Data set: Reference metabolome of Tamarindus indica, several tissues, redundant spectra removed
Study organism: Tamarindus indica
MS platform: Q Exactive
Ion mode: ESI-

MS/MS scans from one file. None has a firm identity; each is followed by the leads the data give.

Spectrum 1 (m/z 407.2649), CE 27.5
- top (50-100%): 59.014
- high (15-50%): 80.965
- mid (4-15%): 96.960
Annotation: Tentatively Lauryl glucoside, CCCCCCCCCCCCOC1OC(CO)C(O)C(O)C1O or a related isomer (C18H36O6, [M+CH3COO]-).
Candidates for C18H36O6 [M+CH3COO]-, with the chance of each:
  Lauryl glucoside, CCCCCCCCCCCCOC1OC(CO)C(O)C(O)C1O: 55%
  something else: 45%
Fragment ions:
  59.014 C2H3O2-

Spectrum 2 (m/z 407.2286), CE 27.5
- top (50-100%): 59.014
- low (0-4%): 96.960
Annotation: Tentative composition C19H35O9-.
Fragment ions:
  59.014 C2H3O2-

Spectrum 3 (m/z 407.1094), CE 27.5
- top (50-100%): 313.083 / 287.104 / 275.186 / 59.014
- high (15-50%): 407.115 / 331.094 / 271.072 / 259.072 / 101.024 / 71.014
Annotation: C18H19N2O9-; most likely C18H20N2O9 as [M-H]-. No structure assigned.
Fragment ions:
  407.115 C18H19N2O9- precursor
  331.094 C16H15N2O6- loss of C2H4O3
  313.083 C16H13N2O5- loss of C2H6O4
  287.104 C15H15N2O4- loss of C3H4O5
  271.072 C14H11N2O4- loss of C4H8O5
  259.072 C13H11N2O4- loss of C5H8O5
  101.024 C4H5O3-
  71.014 C3H3O2-
  59.014 C2H3O2-

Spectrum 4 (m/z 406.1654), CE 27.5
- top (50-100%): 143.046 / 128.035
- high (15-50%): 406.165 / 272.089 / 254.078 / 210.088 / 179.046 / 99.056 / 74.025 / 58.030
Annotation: Tentatively CCCCCC(O)SCC(NC(=O)CCC(N)C(=O)O)C(=O)NCC(=O)O or a related isomer (C16H29N3O7S, [M-H]-). Class: Carboxylic acids and derivatives.
Fragment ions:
  406.165 C16H28N3O7S- precursor
  272.089 C10H14N3O6- loss of C6H14OS
  254.078 C10H12N3O5- loss of C6H16O2S
  210.088 C9H12N3O3- loss of C7H16O4S
  179.046 C8H7N2O3-
  143.046 C5H7N2O3-
  128.035 C5H6NO3-
  99.056 C4H7N2O-
  74.025 C2H4NO2-
  58.030 C2H4NO-

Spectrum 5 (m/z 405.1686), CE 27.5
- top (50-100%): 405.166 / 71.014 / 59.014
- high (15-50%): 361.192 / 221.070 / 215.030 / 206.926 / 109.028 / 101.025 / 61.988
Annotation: Fragments with one fitting formula: 101.025 C4H5O3-, 71.014 C3H3O2-, 59.014 C2H3O2-. Formula: undetermined. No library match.

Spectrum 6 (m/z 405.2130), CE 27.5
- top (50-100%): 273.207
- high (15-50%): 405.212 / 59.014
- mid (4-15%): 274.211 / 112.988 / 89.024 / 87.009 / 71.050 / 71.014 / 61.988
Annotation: Tentative composition C19H33O9-.
Candidates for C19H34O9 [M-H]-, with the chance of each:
  CC1CC(O)CC(C)(C)C1(O)C=CC(O)COC1OC(CO)C(O)C(O)C1O: 11%
  CC(O)C=CC1(O)C(C)C(O)C(OC2OC(CO)C(O)C(O)C2O)CC1(C)C: 7%
  Kiwiionoside, CC(O)C=CC1(O)C(C)(C)CC(OC2OC(CO)C(O)C(O)C2O)CC1(C)O: 7%
  something else: 75%
Fragment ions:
  405.212 C19H33O9- precursor
  273.207 C15H29O4- loss of C4H4O5
  112.988 C4HO4-
  89.024 C3H5O3-
  87.009 C3H3O3-
  71.050 C4H7O-
  71.014 C3H3O2-
  59.014 C2H3O2-

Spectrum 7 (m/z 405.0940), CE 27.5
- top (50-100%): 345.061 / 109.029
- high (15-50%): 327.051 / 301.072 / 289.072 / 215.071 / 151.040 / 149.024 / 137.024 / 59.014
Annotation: Tentative formulas, best first: C18H17N2O9- (93% of fragment height). If C18H17N2O9-: fragments: 345.061 C17H13O8-, 327.051 C17H11O7-, 301.072 C16H13O6-, 289.072 C15H13O6-, 215.071 C13H11O3-, 151.040 C8H7O3-, 149.024 C8H5O3-, 137.024 C7H5O3-, 109.029 C6H5O2-, 59.014 C2H3O2-. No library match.

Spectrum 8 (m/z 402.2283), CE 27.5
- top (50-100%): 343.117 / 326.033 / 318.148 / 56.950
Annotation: Tentative composition C23H32NO5-. Some main peaks are unassigned, so the spectrum may be mixed.

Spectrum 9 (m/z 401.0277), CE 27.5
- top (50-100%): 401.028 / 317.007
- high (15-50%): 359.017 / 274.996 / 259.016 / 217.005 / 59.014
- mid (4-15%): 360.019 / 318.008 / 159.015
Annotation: Mass differences fit C2H2O to 359.017. Fragments with one fitting formula: 59.014 C2H3O2-. Formula: undetermined. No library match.

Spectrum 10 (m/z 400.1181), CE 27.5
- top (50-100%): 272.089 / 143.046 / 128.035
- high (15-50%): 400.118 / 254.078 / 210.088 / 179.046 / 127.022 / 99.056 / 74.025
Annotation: Tentative composition C16H22N3O7S-. Class: Carboxylic acids and derivatives.
Fragment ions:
  400.118 C16H22N3O7S- precursor
  272.089 C10H14N3O6- loss of C6H8OS
  254.078 C10H12N3O5- loss of C6H10O2S
  210.088 C9H12N3O3- loss of C7H10O4S
  179.046 C8H7N2O3-
  143.046 C5H7N2O3-
  128.035 C5H6NO3-
  127.022 C6H7OS-
  99.056 C4H7N2O-
  74.025 C2H4NO2-

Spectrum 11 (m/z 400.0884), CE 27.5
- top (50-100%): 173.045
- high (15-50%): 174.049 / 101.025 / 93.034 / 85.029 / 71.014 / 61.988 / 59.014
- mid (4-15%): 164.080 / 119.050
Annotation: Fragments with one fitting formula: 101.025 C4H5O3-, 93.034 C6H5O-, 85.029 C4H5O2-, 71.014 C3H3O2-, 59.014 C2H3O2-. Formula: undetermined. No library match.

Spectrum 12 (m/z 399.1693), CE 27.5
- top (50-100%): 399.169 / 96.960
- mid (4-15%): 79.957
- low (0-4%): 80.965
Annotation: C16H31O9S-; most likely C16H32O9S as [M-H]-. No structure assigned.
Candidates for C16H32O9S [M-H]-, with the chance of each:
  CCCCCCCCCCOC1OC(COS(=O)(=O)O)C(O)C(O)C1O (in silico): 13%
  CCCCCCCCCCOC1OC(CO)C(OS(=O)(=O)O)C(O)C1O (in silico): 7%
  something else: 80%
Fragment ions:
  399.169 C16H31O9S- precursor
  96.960 HO4S-

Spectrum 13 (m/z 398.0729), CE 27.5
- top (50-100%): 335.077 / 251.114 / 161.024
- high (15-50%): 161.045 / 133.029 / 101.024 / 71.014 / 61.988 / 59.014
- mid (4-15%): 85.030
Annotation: Fragments with one fitting formula: 101.024 C4H5O3-, 85.030 C4H5O2-, 71.014 C3H3O2-, 59.014 C2H3O2-. Formula: undetermined. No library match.

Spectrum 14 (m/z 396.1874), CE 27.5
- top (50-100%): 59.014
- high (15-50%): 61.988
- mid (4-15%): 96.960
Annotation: Fragments with one fitting formula: 59.014 C2H3O2-. Tentative formulas, best first: C16H30NO10- (77% of fragment height). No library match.

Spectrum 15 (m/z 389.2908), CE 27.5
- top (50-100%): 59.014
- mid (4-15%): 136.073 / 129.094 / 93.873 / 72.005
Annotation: C21H41O6-; most likely C21H42O6 as [M-H]-. No structure assigned.
Fragment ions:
  59.014 C2H3O2-

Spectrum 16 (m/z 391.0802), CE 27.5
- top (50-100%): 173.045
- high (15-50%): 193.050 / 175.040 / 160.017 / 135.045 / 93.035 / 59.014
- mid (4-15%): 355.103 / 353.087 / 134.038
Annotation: C16H20ClO9-; most likely C16H20O9 as [M+Cl]-. No structure assigned.
Candidates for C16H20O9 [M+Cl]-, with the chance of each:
  6-O-Feruloylglucose, COc1cc(C=CC(=O)OCC(O)C(O)C(O)C(O)C=O)ccc1O: 10%
  COc1cc(C=CC(=O)OC2C(O)OC(CO)C(O)C2O)ccc1O: 7%
  HY-N2723, COc1cc(C=CC(=O)OCC2OC(O)C(O)C(O)C2O)ccc1O: 5%
  something else: 78%
Fragment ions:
  355.103 C16H19O9- loss of HCl
  193.050 C10H9O4- loss of C6H11ClO5
  175.040 C10H7O3-
  173.045 C7H9O5-
  135.045 C8H7O2-
  134.038 C8H6O2-•
  93.035 C6H5O-
  59.014 C2H3O2-

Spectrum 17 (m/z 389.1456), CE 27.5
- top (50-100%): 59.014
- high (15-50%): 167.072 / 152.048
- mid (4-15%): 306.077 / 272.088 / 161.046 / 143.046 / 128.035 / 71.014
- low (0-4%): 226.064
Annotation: Tentatively COc1cc(CCO)ccc1OC1OC(CO)C(O)C(O)C1O or a related isomer (C15H22O8, [M+CH3COO]-). Class: Organooxygen compounds.
Candidates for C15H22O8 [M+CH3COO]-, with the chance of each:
  COc1cc(CCO)ccc1OC1OC(CO)C(O)C(O)C1O: 59%
  something else: 41%
Fragment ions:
  167.072 C9H11O3-
  161.046 C6H9O5-
  152.048 C8H8O3-•
  71.014 C3H3O2-
  59.014 C2H3O2-

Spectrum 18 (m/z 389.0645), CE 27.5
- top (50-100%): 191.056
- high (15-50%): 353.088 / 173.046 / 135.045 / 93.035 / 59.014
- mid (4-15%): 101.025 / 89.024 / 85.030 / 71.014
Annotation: Tentatively Chlorogenic Acid, O=C(C=Cc1ccc(O)c(O)c1)OC1CC(O)(C(=O)O)CC(O)C1O (C16H18O9, [M+Cl]-).
Candidates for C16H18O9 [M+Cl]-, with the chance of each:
  Chlorogenic Acid, O=C(C=Cc1ccc(O)c(O)c1)OC1CC(O)(C(=O)O)CC(O)C1O: 55%
  Cryptochlorogenic acid, O=C(C=Cc1ccc(O)c(O)c1)OC1C(O)CC(O)(C(=O)O)CC1O: 14%
  1-Caffeoylquinic acid, O=C(C=Cc1ccc(O)c(O)c1)OC1(C(=O)O)CC(O)C(O)C(O)C1: 8%
  O=C(C=Cc1ccc(O)c(O)c1)OC(=O)C1(O)CC(O)C(O)C(O)C1: 7%
  something else: 16%
Fragment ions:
  353.088 C16H17O9- loss of HCl
  191.056 C7H11O6- loss of C9H7ClO3
  173.046 C7H9O5-
  135.045 C8H7O2-
  101.025 C4H5O3-
  93.035 C6H5O-
  89.024 C3H5O3-
  85.030 C4H5O2-
  71.014 C3H3O2-
  59.014 C2H3O2-

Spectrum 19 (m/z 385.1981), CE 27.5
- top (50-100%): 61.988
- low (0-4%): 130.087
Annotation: Tentative composition C18H29N2O7-.

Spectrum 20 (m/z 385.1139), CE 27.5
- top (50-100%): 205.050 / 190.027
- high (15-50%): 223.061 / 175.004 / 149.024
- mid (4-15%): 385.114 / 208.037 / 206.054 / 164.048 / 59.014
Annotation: C17H21O10-; most likely C17H22O10 as [M-H]-. No structure assigned.
Candidates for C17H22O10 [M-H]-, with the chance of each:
  Sinapoylhexoside, COc1cc(C=CC(=O)OC2OC(CO)C(O)C(O)C2O)cc(OC)c1O: 8%
  COc1cc(C=CC(=O)OC2C(CO)OC(O)C(O)C2O)cc(OC)c1O: 3%
  COc1cc(C=CC(=O)OC2C(O)OC(CO)C(O)C2O)cc(OC)c1O (in silico): 3%
  something else: 86%
Fragment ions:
  385.114 C17H21O10- precursor
  223.061 C11H11O5- loss of C6H10O5
  208.037 C10H8O5-•
  205.050 C11H9O4- loss of C6H12O6
  190.027 C10H6O4-•
  164.048 C9H8O3-•
  149.024 C8H5O3-
  59.014 C2H3O2-

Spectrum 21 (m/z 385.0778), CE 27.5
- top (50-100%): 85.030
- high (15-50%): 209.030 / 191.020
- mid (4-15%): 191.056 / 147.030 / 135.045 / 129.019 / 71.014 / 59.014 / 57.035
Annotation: [M-H]- of C16H18O11, probably O-Feruloylgalactaric acid, COc1cc(C=CC(=O)OC(C(=O)O)C(O)C(O)C(O)C(=O)O)ccc1O. Class: Organooxygen compounds.
Candidates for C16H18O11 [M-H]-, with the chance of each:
  O-Feruloylgalactaric acid, COc1cc(C=CC(=O)OC(C(=O)O)C(O)C(O)C(O)C(=O)O)ccc1O: 82%
  something else: 18%
Fragment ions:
  209.030 C6H9O8- loss of C10H8O3
  191.056 C7H11O6- loss of C9H6O5
  191.020 C6H7O7- loss of C10H10O4
  147.030 C5H7O5-
  135.045 C8H7O2-
  129.019 C5H5O4-
  85.030 C4H5O2-
  71.014 C3H3O2-
  59.014 C2H3O2- acetate or sugar cross-ring ion
  57.035 C3H5O-

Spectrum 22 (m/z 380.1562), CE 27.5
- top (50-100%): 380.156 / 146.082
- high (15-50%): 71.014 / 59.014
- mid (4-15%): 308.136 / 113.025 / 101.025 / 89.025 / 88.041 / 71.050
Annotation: Likely CC(C)(COC1OC(CO)C(O)C(O)C1O)C(O)C(=O)NCCC(=O)O or a close isomer (C15H27NO10, [M-H]-). Class: Fatty Acyls.
Candidates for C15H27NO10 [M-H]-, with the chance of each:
  CC(C)(COC1OC(CO)C(O)C(O)C1O)C(O)C(=O)NCCC(=O)O: 71%
  something else: 29%
Fragment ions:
  380.156 C15H26NO10- precursor
  308.136 C12H22NO8- loss of C3H4O2
  146.082 C6H12NO3-
  113.025 C5H5O3-
  101.025 C4H5O3-
  89.025 C3H5O3-
  88.041 C3H6NO2-
  71.050 C4H7O-
  71.014 C3H3O2-
  59.014 C2H3O2-

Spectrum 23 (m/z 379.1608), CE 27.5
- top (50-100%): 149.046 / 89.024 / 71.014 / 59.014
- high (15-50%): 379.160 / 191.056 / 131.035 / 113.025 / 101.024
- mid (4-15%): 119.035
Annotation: Tentatively 3-Methyl-3-butenyl apiosyl-(1->6)-glucoside, C=C(C)CCOC1OC(COC2OCC(O)(CO)C2O)C(O)C(O)C1O or a related isomer (C16H28O10, [M-H]-). Class: Fatty Acyls.
Candidates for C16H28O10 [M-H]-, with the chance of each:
  3-Methyl-3-butenyl apiosyl-(1->6)-glucoside, C=C(C)CCOC1OC(COC2OCC(O)(CO)C2O)C(O)C(O)C1O: 10%
  something else: 90%
Fragment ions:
  379.160 C16H27O10- precursor
  191.056 C7H11O6- loss of C9H16O4
  149.046 C5H9O5-
  131.035 C5H7O4-
  119.035 C4H7O4-
  113.025 C5H5O3-
  101.024 C4H5O3-
  89.024 C3H5O3-
  71.014 C3H3O2-
  59.014 C2H3O2-

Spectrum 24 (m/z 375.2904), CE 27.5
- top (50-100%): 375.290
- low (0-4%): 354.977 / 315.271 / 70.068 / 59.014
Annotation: The ion is C24H39O3-.

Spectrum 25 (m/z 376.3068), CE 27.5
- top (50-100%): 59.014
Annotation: Tentative composition C20H42NO5-.
Fragment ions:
  59.014 C2H3O2-

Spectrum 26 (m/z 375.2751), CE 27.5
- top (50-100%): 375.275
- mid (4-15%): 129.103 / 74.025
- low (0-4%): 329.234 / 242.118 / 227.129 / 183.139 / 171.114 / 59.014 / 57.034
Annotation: Tentative composition C20H39O6-.
Fragment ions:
  375.275 C20H39O6- precursor
  329.234 C18H33O5- loss of C2H6O
  183.139 C11H19O2- loss of C9H20O4
  59.014 C2H3O2-
  57.034 C3H5O-

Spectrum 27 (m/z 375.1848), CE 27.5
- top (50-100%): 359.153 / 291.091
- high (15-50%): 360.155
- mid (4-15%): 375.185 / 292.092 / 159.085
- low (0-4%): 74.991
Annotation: Tentative formulas, best first: C18H31O6S- (63% of fragment height). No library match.

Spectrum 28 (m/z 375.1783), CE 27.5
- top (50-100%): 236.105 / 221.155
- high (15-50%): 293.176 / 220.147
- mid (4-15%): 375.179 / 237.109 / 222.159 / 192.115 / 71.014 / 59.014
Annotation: Fragments with one fitting formula: 71.014 C3H3O2-, 59.014 C2H3O2-. Formula: undetermined. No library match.

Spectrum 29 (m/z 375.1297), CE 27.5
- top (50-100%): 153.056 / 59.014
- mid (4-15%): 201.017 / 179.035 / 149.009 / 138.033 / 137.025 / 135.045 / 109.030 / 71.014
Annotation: Likely vanilloloside, COc1cc(CO)ccc1OC1OC(CO)C(O)C(O)C1O or a close isomer (C14H20O8, [M+CH3COO]-). Class: Organooxygen compounds.
Candidates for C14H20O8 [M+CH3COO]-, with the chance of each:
  vanilloloside, COc1cc(CO)ccc1OC1OC(CO)C(O)C(O)C1O: 84%
  something else: 16%
Fragment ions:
  179.035 C9H7O4- loss of C7H16O6
  153.056 C8H9O3-
  149.009 C4H5O6-
  137.025 C7H5O3-
  135.045 C8H7O2-
  109.030 C6H5O2-
  71.014 C3H3O2-
  59.014 C2H3O2-

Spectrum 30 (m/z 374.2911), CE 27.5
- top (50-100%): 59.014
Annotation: C20H40NO5-; most likely C20H41NO5 as [M-H]-. No structure assigned.
Fragment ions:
  59.014 C2H3O2-
